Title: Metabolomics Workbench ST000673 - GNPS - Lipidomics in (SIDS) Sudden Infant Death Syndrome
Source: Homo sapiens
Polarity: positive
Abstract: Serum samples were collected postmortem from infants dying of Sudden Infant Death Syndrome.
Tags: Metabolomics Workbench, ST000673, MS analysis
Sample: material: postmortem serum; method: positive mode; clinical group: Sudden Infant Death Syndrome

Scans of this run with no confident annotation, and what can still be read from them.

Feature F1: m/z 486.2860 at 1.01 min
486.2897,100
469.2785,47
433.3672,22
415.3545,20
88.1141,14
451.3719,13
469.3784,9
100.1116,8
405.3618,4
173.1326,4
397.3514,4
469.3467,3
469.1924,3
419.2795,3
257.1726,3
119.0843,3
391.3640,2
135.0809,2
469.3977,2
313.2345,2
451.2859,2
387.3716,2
Low-mass fragments fit 173.1326 C13H17+, 100.1116 C6H14N+. No formula scored well. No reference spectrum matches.

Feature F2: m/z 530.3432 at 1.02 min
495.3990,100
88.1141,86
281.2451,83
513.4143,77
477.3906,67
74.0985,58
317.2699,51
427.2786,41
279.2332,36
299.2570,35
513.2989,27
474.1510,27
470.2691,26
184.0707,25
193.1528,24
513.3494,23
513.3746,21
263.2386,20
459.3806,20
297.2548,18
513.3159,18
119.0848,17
Precursor loses NH3 to 513.3159. No formula scored well. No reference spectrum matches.

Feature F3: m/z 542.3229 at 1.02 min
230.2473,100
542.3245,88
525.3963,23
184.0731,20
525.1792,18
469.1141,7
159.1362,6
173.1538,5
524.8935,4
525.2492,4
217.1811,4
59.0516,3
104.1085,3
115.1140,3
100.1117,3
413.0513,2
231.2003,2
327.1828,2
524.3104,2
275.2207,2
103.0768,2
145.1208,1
Fragments: 230.2473 C14H32NO+, 184.0731 C5H15NO4P+, 173.1538 C10H21O2+. Probably LPC 20:5, C28H48NO7P, as [M+H]+. Estimated probability 0.73.

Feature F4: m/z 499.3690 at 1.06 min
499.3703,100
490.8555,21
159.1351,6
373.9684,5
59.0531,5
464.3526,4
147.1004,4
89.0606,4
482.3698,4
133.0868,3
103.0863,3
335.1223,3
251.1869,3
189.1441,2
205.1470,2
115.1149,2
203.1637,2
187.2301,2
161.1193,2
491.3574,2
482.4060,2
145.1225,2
Low-mass fragments fit 103.0863 C4H11N2O+, 89.0606 C4H9O2+. Often a marker: 89.0606 (polyethylene glycol unit); isomers are possible. No formula scored well. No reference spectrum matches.

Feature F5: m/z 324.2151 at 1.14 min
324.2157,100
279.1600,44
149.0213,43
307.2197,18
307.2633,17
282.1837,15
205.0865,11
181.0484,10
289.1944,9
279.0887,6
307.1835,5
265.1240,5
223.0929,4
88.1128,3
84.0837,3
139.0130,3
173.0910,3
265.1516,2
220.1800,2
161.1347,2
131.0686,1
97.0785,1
Best ion formula, uncertain: C18H30NO4+. This spectrum alone may not be enough to confirm it.

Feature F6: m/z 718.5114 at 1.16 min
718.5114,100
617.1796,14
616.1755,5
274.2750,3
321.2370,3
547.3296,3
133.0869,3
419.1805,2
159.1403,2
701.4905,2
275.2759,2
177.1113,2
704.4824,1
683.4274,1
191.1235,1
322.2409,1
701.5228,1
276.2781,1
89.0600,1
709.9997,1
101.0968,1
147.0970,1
Low-mass fragments fit 101.0968 C6H13O+, 89.0600 C4H9O2+. No formula scored well. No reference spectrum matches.

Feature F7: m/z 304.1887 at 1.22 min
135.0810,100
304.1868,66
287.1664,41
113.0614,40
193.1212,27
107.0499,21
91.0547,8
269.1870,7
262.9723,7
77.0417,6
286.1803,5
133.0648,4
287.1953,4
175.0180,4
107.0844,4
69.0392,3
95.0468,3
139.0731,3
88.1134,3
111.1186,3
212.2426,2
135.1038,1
Low-mass fragments fit 135.0810 C9H11O+, 107.0499 C7H7O+, 91.0547 C7H7+. No formula scored well. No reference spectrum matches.

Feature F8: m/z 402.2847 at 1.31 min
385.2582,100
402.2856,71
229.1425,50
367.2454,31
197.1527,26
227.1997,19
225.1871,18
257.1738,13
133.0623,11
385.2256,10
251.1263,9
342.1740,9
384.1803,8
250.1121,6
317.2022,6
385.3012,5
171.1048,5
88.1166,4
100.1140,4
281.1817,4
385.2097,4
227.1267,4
Precursor loses NH3 to 385.2582. Formula candidates: C21H40NO6+ (score 0.82, explains 55%). Top candidate: [M+NH4]+ of C21H36O6. Under C21H40NO6+: assigned ions: 385.2582 C21H37O6+, 367.2454 C21H35O5+, 257.1738 C14H25O4+, 229.1425 C12H21O4+, 227.1997 C14H27O2+, 197.1527 C12H21O2+. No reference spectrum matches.
